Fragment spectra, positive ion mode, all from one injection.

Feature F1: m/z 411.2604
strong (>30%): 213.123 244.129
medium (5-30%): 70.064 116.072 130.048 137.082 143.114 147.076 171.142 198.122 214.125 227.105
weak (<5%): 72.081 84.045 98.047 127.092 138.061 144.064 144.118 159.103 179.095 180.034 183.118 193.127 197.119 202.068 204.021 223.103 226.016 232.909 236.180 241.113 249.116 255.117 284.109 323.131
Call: Tentative composition C20H35N4O5+. A better scan would help confirm this. Eluted at 2.0 min.
Peaks:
  244.129 C10H18N3O4+ loss of C10H17NO
  227.105 C10H15N2O4+ loss of C10H20N2O
  213.123 C10H17N2O3+ loss of C10H18N2O2
  198.122 C9H16N3O2+
  183.118 C14H15+
  147.076 C5H11N2O3+
  116.072 C5H10NO2+
  70.064 C4H8N+
Chance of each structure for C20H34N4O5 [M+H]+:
  CC(C)C(N)C(=O)NC(C(=O)N1CCCC1C(=O)N1CCCC1C(=O)O)C(C)C 0.37
  not listed 0.63

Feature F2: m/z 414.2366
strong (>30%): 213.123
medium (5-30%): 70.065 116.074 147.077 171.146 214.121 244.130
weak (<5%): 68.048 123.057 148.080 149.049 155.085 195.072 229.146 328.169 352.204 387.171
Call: Ion C18H32N5O6+, likely [M+H]+ of C18H31N5O6; structure open. Likely class: Polypeptides. A better scan would help confirm this. Eluted at 2.0 min.
Peaks:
  244.130 C10H18N3O4+ loss of C8H14N2O2
  214.121 C14H16NO+
  213.123 C10H17N2O3+
  147.077 C5H11N2O3+
  70.065 C4H8N+

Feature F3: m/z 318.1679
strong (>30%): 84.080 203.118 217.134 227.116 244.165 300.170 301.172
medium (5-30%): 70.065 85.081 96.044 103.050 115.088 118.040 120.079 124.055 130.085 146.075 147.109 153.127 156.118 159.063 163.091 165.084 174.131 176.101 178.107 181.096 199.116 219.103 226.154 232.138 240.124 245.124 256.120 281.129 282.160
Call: Tentative composition C18H24NO4+. A better scan would help confirm this. Some main peaks are unassigned, so the spectrum may be mixed. Eluted at 2.0 min.

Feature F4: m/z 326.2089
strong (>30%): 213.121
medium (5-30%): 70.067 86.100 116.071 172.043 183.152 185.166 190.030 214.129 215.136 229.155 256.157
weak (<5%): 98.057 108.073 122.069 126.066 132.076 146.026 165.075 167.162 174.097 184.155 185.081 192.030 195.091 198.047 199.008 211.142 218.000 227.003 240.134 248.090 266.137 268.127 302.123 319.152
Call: Ion C16H28N3O4+, likely [M+H]+ of C16H27N3O4; structure open. Eluted at 2.0 min.
Peaks:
  229.155 C11H21N2O3+ loss of C5H7NO
  213.121 C10H17N2O3+ loss of C6H11NO
  195.091 C13H11N2+ loss of C3H17NO4
  185.166 C10H21N2O+ loss of C6H7NO3
  116.071 C5H10NO2+
  70.067 C4H8N+
Chance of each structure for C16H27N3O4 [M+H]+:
  Ile-Pro-Pro, CCC(C)C(N)C(=O)N1CCCC1C(=O)N1CCCC1C(=O)O 0.31
  Leu-Pro-Pro, CC(C)CC(N)C(=O)N1CCCC1C(=O)N1CCCC1C(=O)O 0.31
  not listed 0.38

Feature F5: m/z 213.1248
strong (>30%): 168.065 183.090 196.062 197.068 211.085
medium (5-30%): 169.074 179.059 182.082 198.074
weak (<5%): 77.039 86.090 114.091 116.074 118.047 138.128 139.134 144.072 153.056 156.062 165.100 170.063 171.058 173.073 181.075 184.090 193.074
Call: Tentative composition C10H17N2O3+. May be an in-source fragment. Some main peaks are unassigned, so the spectrum may be mixed. Eluted at 2.0 min.

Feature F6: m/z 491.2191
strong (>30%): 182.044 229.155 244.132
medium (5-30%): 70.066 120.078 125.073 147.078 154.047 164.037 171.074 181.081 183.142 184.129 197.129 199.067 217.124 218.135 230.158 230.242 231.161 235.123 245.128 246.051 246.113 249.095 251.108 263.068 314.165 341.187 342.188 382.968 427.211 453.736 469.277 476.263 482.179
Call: Ion C20H35N4O8S+, likely [M+H]+ of C20H34N4O8S; structure open. Likely class: Polypeptides. A better scan would help confirm this. Eluted at 2.0 min.
Peaks:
  245.128 C14H17N2O2+
  229.155 C11H21N2O3+
  197.129 C10H17N2O2+
  182.044 C8H8NO4+
  164.037 C5H10NO3S+
  70.066 C4H8N+

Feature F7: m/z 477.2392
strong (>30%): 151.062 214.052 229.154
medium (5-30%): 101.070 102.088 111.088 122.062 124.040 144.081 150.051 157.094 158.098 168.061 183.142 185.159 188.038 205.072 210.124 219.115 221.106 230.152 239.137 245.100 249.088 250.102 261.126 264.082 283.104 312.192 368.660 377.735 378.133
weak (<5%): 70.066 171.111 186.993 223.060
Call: Ion C20H37N4O7S+, likely [M+H]+ of C20H36N4O7S; structure open. A better scan would help confirm this. Eluted at 2.0 min.
Peaks:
  378.133 C14H24N3O7S+ loss of C6H13N
  264.082 C8H14N3O7+
  229.154 C11H21N2O3+
  210.124 C10H16N3O2+
  188.038 C7H10NO3S+
  171.111 C8H15N2O2+
  168.061 C3H10N3O5+
  158.098 C11H12N+
  151.062 C6H7N4O+
  150.051 C3H8N3O4+
  144.081 C10H10N+
  124.040 C6H6NO2+
  101.070 C4H9N2O+
  70.066 C4H8N+
Chance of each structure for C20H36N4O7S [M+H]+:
  CCC(C)C(NC(=O)C1CCCN1C(=O)C(CCS(C)=O)NC(=O)C(N)C(C)O)C(=O)O (in silico) 0.07
  CC(C)CC(NC(=O)C1CCCN1C(=O)C(CCS(C)=O)NC(=O)C(N)C(C)O)C(=O)O (in silico) 0.03
  not listed 0.90

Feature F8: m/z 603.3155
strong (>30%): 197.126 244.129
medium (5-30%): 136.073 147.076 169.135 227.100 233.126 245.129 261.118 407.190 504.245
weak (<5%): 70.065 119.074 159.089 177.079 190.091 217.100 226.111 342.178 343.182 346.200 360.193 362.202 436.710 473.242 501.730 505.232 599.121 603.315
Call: Likely CC(C)C(N)C(=O)N1CCCC1C(=O)NC(Cc1ccc(O)cc1)C(=O)N1CCCC1C(=O)NC(CCC(N)=O)C(=O)O or a close isomer (C29H42N6O8, [M+H]+). Likely class: Polypeptides. Eluted at 2.1 min.
Peaks:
  603.315 precursor
  504.245 C24H34N5O7+ loss of C5H9NO
  245.129 C14H17N2O2+
  244.129 C10H18N3O4+
  197.126 C5H17N4O4+
  169.135 C9H17N2O+
  147.076 C5H11N2O3+
  136.073 C3H10N3O3+
  70.065 C4H8N+
Chance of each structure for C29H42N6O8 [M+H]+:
  CC(C)C(N)C(=O)N1CCCC1C(=O)NC(Cc1ccc(O)cc1)C(=O)N1CCCC1C(=O)NC(CCC(N)=O)C(=O)O 0.75
  not listed 0.25

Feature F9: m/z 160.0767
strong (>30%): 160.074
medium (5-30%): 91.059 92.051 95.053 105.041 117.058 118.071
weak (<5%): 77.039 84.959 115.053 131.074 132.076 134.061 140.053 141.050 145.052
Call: Ion C10H10NO+, likely [M+H]+ of C10H9NO; structure open. Eluted at 2.1 min.
Peaks:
  160.074 precursor
  134.061 C8H8NO+ loss of C2H2
  115.053 C9H7+ loss of CH3NO
  92.051 C6H6N+ loss of C4H4O
  77.039 C6H5+ loss of C4H5NO
Chance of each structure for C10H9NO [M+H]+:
  Hydroxymethylquinoline, Cc1cc(O)c2ccccc2n1 0.39
  1-methyl-2-quinolinone, Cn1c(=O)ccc2ccccc21 0.09
  5H-2-benzazepin-8-ol, Oc1ccc2c(c1)C=NC=CC2 0.05
  not listed 0.47

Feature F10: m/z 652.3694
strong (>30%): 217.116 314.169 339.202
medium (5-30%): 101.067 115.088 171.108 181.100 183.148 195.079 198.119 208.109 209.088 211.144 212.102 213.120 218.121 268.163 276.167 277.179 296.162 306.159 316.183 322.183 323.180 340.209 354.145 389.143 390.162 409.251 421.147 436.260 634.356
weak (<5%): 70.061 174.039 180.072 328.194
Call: Ion C30H50N7O9+, likely [M+H]+ of C30H49N7O9; structure open. Likely class: Polypeptides. Eluted at 2.2 min.
Peaks:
  634.356 C30H48N7O8+ loss of H2O
  276.167 C10H22N5O4+
  213.120 C5H17N4O5+
  212.102 C9H14N3O3+
  211.144 C11H19N2O2+
  209.088 C5H13N4O5+
  208.109 C10H14N3O2+
  181.100 C14H13+
  115.088 C5H11N2O+
Chance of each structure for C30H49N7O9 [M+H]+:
  CC(C)CC(NC(=O)C1CCCN1C(=O)C(N)CCC(N)=O)C(=O)N1CCCC1C(=O)N1CCCC1C(=O)NC(C(=O)O)C(C)O (in silico) 0.13
  not listed 0.87

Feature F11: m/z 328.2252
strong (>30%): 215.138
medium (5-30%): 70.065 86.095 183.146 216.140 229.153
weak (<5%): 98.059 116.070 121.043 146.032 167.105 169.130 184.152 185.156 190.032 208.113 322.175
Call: [M+H]+ of C16H29N3O4; a weak lead is CCC(C)C(NC(=O)C1CCCN1C(=O)C(N)C(C)C)C(=O)O or something close to it. Eluted at 2.2 min.
Peaks:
  229.153 C11H21N2O3+ loss of C5H9NO
  215.138 C10H19N2O3+ loss of C6H11NO
  86.095 C5H12N+
  70.065 C4H8N+
Chance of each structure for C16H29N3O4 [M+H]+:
  Ile-Pro-Val, CCC(C)C(N)C(=O)N1CCCC1C(=O)NC(C(=O)O)C(C)C 0.29
  Leu-Pro-Val, CC(C)CC(N)C(=O)N1CCCC1C(=O)NC(C(=O)O)C(C)C 0.10
  CCC(C)C(NC(=O)C1CCCN1C(=O)C(N)C(C)C)C(=O)O 0.03
  not listed 0.58

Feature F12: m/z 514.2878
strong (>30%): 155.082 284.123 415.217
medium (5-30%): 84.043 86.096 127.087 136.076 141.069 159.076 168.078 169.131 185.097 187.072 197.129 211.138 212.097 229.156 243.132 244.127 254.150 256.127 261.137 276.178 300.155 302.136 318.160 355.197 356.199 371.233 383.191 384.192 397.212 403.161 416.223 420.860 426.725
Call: Ion C23H40N5O8+, likely [M+H]+ of C23H39N5O8; structure open. A better scan would help confirm this. Eluted at 2.2 min.
Peaks:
  415.217 C18H31N4O7+ loss of C5H9NO
  383.191 C17H27N4O6+ loss of C6H13NO2
  318.160 C8H24N5O8+ loss of C15H16
  302.136 C12H20N3O6+
  254.150 C12H20N3O3+
  229.156 C11H21N2O3+
  211.138 C6H19N4O4+
  197.129 C10H17N2O2+
  187.072 C7H11N2O4+
  185.097 C13H13O+
  159.076 C6H11N2O3+
  155.082 C7H11N2O2+
  141.069 C11H9+
  136.076 C8H10NO+
  127.087 C6H11N2O+
  86.096 C5H12N+

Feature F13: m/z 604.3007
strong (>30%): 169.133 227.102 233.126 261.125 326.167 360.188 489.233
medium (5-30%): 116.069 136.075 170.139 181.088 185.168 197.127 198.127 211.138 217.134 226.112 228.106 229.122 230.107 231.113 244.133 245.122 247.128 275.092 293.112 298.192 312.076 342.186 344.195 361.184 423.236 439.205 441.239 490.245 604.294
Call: [M+H]+ of C29H41N5O9; a weak lead is beta-casochemotide-1, CC(C)C(NC(=O)C1CCCN1C(=O)C(N)Cc1ccc(O)cc1)C(=O)NC(CCC(=O)O)C(=O)N1CCCC1C(=O)O or something close to it. Likely class: Polypeptides. A better scan would help confirm this. Eluted at 2.2 min.
Peaks:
  604.294 precursor
  489.233 C24H33N4O7+ loss of C5H9NO2
  342.186 C12H28N3O8+
  298.192 C18H24N3O+
  247.128 C10H19N2O5+
  245.122 C9H17N4O4+
  244.133 C15H18NO2+
  231.113 C13H15N2O2+
  229.122 C15H17O2+
  227.102 C10H15N2O4+
  217.134 C13H17N2O+
  211.138 C6H19N4O4+
  198.127 C14H16N+
  169.133 C9H17N2O+
  136.075 C8H10NO+
Chance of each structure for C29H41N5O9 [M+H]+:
  beta-casochemotide-1, CC(C)C(NC(=O)C1CCCN1C(=O)C(N)Cc1ccc(O)cc1)C(=O)NC(CCC(=O)O)C(=O)N1CCCC1C(=O)O 0.37
  not listed 0.63

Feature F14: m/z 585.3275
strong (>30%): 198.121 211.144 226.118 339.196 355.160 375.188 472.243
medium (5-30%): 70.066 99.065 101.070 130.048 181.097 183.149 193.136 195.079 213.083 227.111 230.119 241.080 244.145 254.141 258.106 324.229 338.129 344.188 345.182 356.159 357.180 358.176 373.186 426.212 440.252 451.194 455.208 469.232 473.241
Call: Ion C26H45N6O9+, likely [M+H]+ of C26H44N6O9; structure open. A better scan would help confirm this. Eluted at 2.3 min.
Peaks:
  469.232 C21H33N4O8+ loss of C5H12N2O
  455.208 C20H31N4O8+ loss of C6H14N2O
  426.212 C21H32NO8+ loss of C5H13N5O
  357.180 C15H25N4O6+
  356.159 C14H22N5O6+
  339.196 C11H27N6O6+
  338.129 C10H20N5O8+
  244.145 C14H18N3O+
  230.119 C14H16NO2+
  226.118 C10H16N3O3+
  213.083 C4H13N4O6+
  211.144 C11H19N2O2+
  183.149 C10H19N2O+
  181.097 C9H13N2O2+
  101.070 C4H9N2O+
  70.066 C4H8N+

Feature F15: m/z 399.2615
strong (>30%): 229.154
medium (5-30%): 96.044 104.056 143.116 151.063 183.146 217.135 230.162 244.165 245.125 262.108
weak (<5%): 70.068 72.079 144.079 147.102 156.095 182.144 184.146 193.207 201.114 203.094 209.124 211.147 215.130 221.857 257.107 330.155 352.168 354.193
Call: Ion C19H35N4O5+, likely [M+H]+ of C19H34N4O5; structure open. Eluted at 2.3 min.
Peaks:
  245.125 C9H17N4O4+ loss of C10H18O
  244.165 C11H22N3O3+ loss of C8H13NO2
  229.154 C11H21N2O3+ loss of C8H14N2O2
  217.135 C13H17N2O+ loss of C6H18N2O4
  209.124 C6H17N4O4+ loss of C13H18O
  144.079 C10H10N+
  96.044 C5H6NO+
  72.079 C4H10N+
Chance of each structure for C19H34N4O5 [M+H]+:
  CCC(C)C(NC(=O)C1CCCN1C(=O)C(NC(=O)C(C)N)C(C)C)C(=O)O 0.19
  not listed 0.81

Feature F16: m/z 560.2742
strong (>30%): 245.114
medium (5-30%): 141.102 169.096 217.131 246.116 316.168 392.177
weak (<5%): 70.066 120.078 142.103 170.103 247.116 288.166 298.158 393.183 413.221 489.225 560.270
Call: Likely CC(N)C(=O)N1CCCC1C(=O)NC(Cc1ccccc1)C(=O)N1CCCC1C(=O)NC(CCC(=O)O)C(=O)O or a close isomer (C27H37N5O8, [M+H]+). Likely class: Polypeptides. Eluted at 2.3 min.
Peaks:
  560.270 precursor
  169.096 C8H13N2O2+
  141.102 C7H13N2O+
Chance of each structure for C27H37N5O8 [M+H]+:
  CC(N)C(=O)N1CCCC1C(=O)NC(Cc1ccccc1)C(=O)N1CCCC1C(=O)NC(CCC(=O)O)C(=O)O 0.77
  not listed 0.23

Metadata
Organism: Pseudomonas aeruginosa
Mass spectrometer: microTOF LC
Study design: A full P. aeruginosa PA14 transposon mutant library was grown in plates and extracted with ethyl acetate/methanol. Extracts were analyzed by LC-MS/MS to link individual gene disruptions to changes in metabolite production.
Extract: ethyl acetate/methanol
Strain: PA14
Genotype: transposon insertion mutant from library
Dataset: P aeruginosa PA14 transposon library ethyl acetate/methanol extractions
Keywords: proteomics
Repository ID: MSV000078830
